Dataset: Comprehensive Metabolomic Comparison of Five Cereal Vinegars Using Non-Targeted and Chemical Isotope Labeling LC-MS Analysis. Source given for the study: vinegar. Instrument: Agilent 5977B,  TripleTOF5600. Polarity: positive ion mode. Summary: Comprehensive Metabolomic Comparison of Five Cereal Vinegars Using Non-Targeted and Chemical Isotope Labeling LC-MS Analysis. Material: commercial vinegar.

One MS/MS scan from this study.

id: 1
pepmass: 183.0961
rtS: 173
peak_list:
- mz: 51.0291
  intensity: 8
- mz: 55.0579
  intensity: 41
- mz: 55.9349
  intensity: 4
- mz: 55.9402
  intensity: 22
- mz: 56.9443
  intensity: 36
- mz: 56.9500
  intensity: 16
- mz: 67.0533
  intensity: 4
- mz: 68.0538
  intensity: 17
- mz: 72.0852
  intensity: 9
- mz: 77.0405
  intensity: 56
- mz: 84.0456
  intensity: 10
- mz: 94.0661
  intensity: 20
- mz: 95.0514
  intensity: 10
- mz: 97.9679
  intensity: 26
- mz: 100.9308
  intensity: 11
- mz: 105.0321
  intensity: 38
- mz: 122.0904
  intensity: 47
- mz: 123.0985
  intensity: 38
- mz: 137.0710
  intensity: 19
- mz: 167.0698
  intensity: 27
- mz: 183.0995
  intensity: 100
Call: Fragments with one fitting formula: 94.0661 C6H8N+. No confident formula. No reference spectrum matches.
